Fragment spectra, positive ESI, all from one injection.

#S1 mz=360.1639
intense	163.0737 [C10H11O2+]
moderate	105.0319 [C7H5O+], 164.0773
faint	141.0198, 149.0860, 177.0876, 182.0428, 237.9764, 250.0880, 299.0461, 303.0476
Annotation: C16H26NO8+; most likely C16H22O8 as [M+NH4]+. No structure assigned. This scan alone may not settle the call. Observed at 1.7 min.

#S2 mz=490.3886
intense	313.2712 [C19H37O3+], 455.3703
moderate	107.0827, 135.0009, 147.1138, 189.1246 [C13H17O+], 200.1349, 217.1400 [C11H21O4+], 239.2249, 359.2549 [C23H35O3+], 369.3447, 413.2407, 456.3734, 457.3787
Annotation: Best ion formula, uncertain: C30H52NO4+. Another ion of the same compound would help confirm this. Observed at 7.9 min.

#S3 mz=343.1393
intense	105.0324 [C7H5O+], 163.0738 [C10H11O2+]
moderate	107.0499 [C7H7O+], 119.0808, 164.0752, 170.9923, 228.1369, 250.9994, 307.1680, 323.2286
faint	95.0461, 105.9952, 119.0461, 240.2345
Annotation: Best ion formula, uncertain: C16H23O8+. Another ion of the same compound would help confirm this. Observed at 4.9 min.

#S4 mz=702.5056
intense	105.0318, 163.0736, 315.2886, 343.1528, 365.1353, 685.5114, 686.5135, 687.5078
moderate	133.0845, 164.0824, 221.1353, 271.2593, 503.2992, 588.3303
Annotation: Best ion formula, uncertain: C38H73NO8P+. This spectrum alone may not be enough to confirm it. Observed at 6.6 min.

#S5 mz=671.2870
intense	149.0602 [C9H9O2+], 163.0733, 669.2739, 671.2849 [C30H48NaO15+ (precursor)]
moderate	105.0308 [C5H6NaO+], 135.0789, 156.0747, 252.0538, 288.2837, 330.1748, 343.1538 [C20H23O5+], 462.1027, 482.0849, 637.3210
Annotation: C30H48NaO15+; most likely C30H48O15 as [M+Na]+. No structure assigned. Likely class: Carboxylic acids and derivatives. Another ion of the same compound would help confirm this. Observed at 4.8 min.

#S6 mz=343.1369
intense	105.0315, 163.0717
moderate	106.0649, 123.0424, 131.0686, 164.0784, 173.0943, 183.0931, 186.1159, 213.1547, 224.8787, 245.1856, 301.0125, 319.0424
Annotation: Best ion formula, uncertain: C16H23O8+. Another ion of the same compound would help confirm this. Some main peaks are unassigned, so the spectrum may be mixed. Observed at 0.8 min.

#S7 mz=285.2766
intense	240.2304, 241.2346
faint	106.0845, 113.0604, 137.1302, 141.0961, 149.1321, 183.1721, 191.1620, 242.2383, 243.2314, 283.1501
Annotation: Best ion formula, uncertain: C18H37O2+. This scan alone may not settle the call. Observed at 4.5 min.

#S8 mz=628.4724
intense	611.4702, 612.4747
moderate	111.1139, 133.0847, 161.1151, 177.1105, 221.1348, 265.1604 [C16H25OS+], 285.2767 [C18H37O2+], 309.1846, 327.2001, 329.3036 [C20H41O3+], 415.2514 [C22H39O5S+], 613.4774
Annotation: Best ion formula, uncertain: C34H66N3O5S+. Observed at 7.3 min.
Possible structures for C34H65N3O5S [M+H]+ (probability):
Squalamine, CC(C)C(CCC(C)C1CCC2C3C(O)CC4CC(NCCCNCCCCN)CCC4(C)C3CCC12C)OS(=O)(=O)O, p=0.36
something else, p=0.64

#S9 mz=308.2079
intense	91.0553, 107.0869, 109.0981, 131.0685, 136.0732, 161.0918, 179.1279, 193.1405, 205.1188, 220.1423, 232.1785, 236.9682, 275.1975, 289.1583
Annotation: Best ion formula, uncertain: C14H30NO6+. This scan alone may not settle the call. Observed at 3.6 min.

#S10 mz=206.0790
intense	146.0572, 188.0700 [C11H10NO2+]
moderate	91.0518, 115.0517 [C9H7+], 116.0588, 117.0557 [C5H9O3+], 118.0653 [C8H8N+], 132.0800 [C9H10N+], 142.0638 [C10H8N+], 143.0701, 159.0902, 170.0539, 189.0712
faint	92.0602
Annotation: Best ion formula, uncertain: C11H12NO3+. Observed at 1.3 min.
Possible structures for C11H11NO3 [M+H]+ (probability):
Indolelactic acid, O=C(O)C(O)Cc1c[nH]c2ccccc12, p=0.25
3-Indolehydracrylic acid, O=C(O)CC(O)c1c[nH]c2ccccc12, p=0.03
something else, p=0.72

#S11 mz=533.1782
intense	362.1269
moderate	105.0323 [C7H5O+], 163.0740 [C10H11O2+], 363.1282, 381.0994, 399.1095 [C21H19O8+], 503.1359 [C28H23O9+]
faint	382.1003, 504.1417, 521.1453
Annotation: Best ion formula, uncertain: C30H29O9+. Another ion of the same compound would help confirm this. Observed at 6.1 min.

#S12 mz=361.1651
intense	105.0324 [C7H5O+], 163.0739 [C10H11O2+]
moderate	164.0758
faint	106.0425, 177.0906, 199.0598, 232.0730, 281.0788, 294.8325
Annotation: Best ion formula, uncertain: C20H25O6+. Another ion of the same compound would help confirm this. Observed at 1.4 min.

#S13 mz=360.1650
intense	105.0329 [C7H5O+], 163.0737 [C10H11O2+]
moderate	164.0741
faint	106.0356, 107.9611, 149.0641, 151.8858, 165.0754, 229.9695, 243.9325, 295.1805, 321.1133, 343.1646, 358.3330
Annotation: C16H26NO8+; most likely C16H22O8 as [M+NH4]+. No structure assigned. This scan alone may not settle the call. Observed at 9.4 min.

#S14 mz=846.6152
intense	115.1149, 173.1529 [C10H21O2+], 231.1924 [C13H27O3+], 232.1917 [C12H26NO3+], 289.2360 [C16H33O4+], 295.1941, 313.2003 [C17H29O5+], 331.2138, 347.2755, 551.4387 [C30H64O6P+], 552.4355 [C29H63NO6P+], 569.4361, 684.4581, 829.6265
Annotation: Best ion formula, uncertain: C46H89NO10P+. This scan alone may not settle the call. Observed at 7.7 min.

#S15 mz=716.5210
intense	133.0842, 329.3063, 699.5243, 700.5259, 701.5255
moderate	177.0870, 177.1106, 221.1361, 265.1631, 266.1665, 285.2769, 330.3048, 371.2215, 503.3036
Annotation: Best ion formula, uncertain: C35H74NO13+. Observed at 7.3 min.

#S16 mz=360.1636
intense	163.0736 [C10H11O2+]
moderate	105.0324 [C7H5O+], 164.0777
faint	162.8380, 169.1156, 254.0909, 321.1221
Annotation: C16H26NO8+; most likely C16H22O8 as [M+NH4]+. No structure assigned. This scan alone may not settle the call. Observed at 0.8 min.

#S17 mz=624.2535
intense	105.0313 [C7H5O+], 163.0734 [C10H11O2+], 164.0782, 221.1178 [C13H17O3+]
moderate	106.0370, 145.0667, 312.2623, 325.1967, 337.0997, 355.2774, 369.1302, 370.1292 [C13H24NO11+], 428.1787, 589.4497
Annotation: Best ion formula, uncertain: C26H42NO16+. This scan alone may not settle the call. Observed at 6.9 min.

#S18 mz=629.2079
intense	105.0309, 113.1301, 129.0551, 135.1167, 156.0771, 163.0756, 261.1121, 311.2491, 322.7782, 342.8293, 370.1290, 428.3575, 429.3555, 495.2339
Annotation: Best ion formula, uncertain: C26H38NaO16+. Another ion of the same compound would help confirm this. Observed at 6.9 min.

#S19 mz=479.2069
intense	107.0476 [C7H7O+], 133.0640 [C9H9O+], 147.0769, 187.1104 [C13H15O+], 281.1515 [C19H21O2+]
moderate	137.0582 [C8H9O2+], 218.0940, 261.1030, 282.1545, 299.1602 [C19H23O3+], 300.1628, 313.1417 [C19H21O4+], 323.1614 [C21H23O3+], 343.1544 [C20H23O5+]
Annotation: Best ion formula, uncertain: C28H31O7+. Observed at 3.1 min.

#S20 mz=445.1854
intense	247.1325 [C15H19O3+], 265.1411, 266.1445
moderate	119.0859 [C9H11+], 130.9799, 145.0648 [C10H9O+], 156.0890, 175.0810, 193.0861 [C11H13O3+], 199.1116 [C14H15O+], 229.1220 [C15H17O2+], 248.1352, 283.1574, 326.1376
Annotation: Best ion formula, uncertain: C22H30NaO8+. This scan alone may not settle the call. Observed at 2.4 min.

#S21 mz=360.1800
intense	105.0318 [C7H5O+], 163.0737 [C10H11O2+]
moderate	164.0771
faint	122.0607, 135.0844, 165.0797, 167.0764, 179.0802, 183.0870, 224.1131, 227.1892, 321.1121, 341.1823, 358.1487
Annotation: Likely Di(propylene glycol) dibenzoate, CC(COCC(C)OC(=O)c1ccccc1)OC(=O)c1ccccc1 or a close isomer (C20H22O5, [M+NH4]+). Likely class: Benzene and substituted derivatives. Observed at 1.5 min.
Possible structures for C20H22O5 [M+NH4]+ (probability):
Di(propylene glycol) dibenzoate, CC(COCC(C)OC(=O)c1ccccc1)OC(=O)c1ccccc1, p=0.31
2-(2-benzoyloxypropoxy)propyl benzoate, CC(COC(=O)c1ccccc1)OCC(C)OC(=O)c1ccccc1, p=0.14
2-(1-benzoyloxypropan-2-yloxy)propyl benzoate, CC(COC(=O)c1ccccc1)OC(C)COC(=O)c1ccccc1, p=0.06
3-(3-benzoyloxypropoxy)propyl benzoate, O=C(OCCCOCCCOC(=O)c1ccccc1)c1ccccc1, p=0.04
something else, p=0.45

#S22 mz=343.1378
intense	105.0325 [C7H5O+], 163.0734 [C10H11O2+]
moderate	164.0768, 177.1088, 272.0395, 327.2005, 341.1174
faint	101.8689, 107.0444, 133.0815, 156.0325, 265.0641, 298.7746, 319.0140
Annotation: Best ion formula, uncertain: C16H23O8+. Another ion of the same compound would help confirm this. Observed at 2.2 min.

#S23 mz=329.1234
intense	119.0487 [C8H7O+], 149.0579 [C9H9O2+], 163.0719 [C5H11N2O4+]
moderate	90.0539 [C3H8NO2+], 91.0518 [C7H7+], 105.0326 [C7H5O+], 150.0605, 164.0764, 188.1476, 217.1587, 261.2167, 272.2223, 275.1957, 327.0815
Annotation: C16H17N4O4+; most likely C16H16N4O4 as [M+H]+. No structure assigned. Observed at 5.7 min.

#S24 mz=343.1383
intense	163.0739 [C10H11O2+]
moderate	105.0327 [C7H5O+], 164.0767
faint	106.0346, 155.1101, 165.0781, 178.1609, 181.1561, 199.0344, 207.0027, 283.1725, 307.2326, 309.2082, 325.1905
Annotation: C16H23O8+; most likely C16H22O8 as [M+H]+. No structure assigned. This scan alone may not settle the call. Observed at 9.8 min.

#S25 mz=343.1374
intense	105.0322 [C7H5O+], 163.0735 [C10H11O2+]
moderate	106.0337, 164.0777, 171.1355 [C10H19O2+], 195.0964, 223.1279, 267.1105, 267.1537, 269.1237, 293.2109, 311.2211
faint	100.0510, 141.0906 [C8H13O2+]
Annotation: Best ion formula, uncertain: C16H23O8+. Another ion of the same compound would help confirm this. Observed at 4.4 min.

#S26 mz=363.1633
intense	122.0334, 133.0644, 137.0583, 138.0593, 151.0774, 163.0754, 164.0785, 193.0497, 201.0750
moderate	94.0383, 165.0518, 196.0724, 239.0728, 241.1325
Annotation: Best ion formula, uncertain: C20H24FO5+. This scan alone may not settle the call. Some main peaks are unassigned, so the spectrum may be mixed. Observed at 2.9 min.

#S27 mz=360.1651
intense	105.0321 [C7H5O+], 149.0586 [C9H9O2+], 163.0737 [C10H11O2+]
moderate	106.0356, 150.0606, 164.0773
faint	125.0930, 148.9865, 149.1321, 151.0656, 164.1190, 341.2632, 343.2324, 357.2426
Annotation: C16H26NO8+; most likely C16H22O8 as [M+NH4]+. No structure assigned. This scan alone may not settle the call. Observed at 5.4 min.

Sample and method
Source: Homo sapiens
Instrument: maXis
This injection: material: skin swab
Title: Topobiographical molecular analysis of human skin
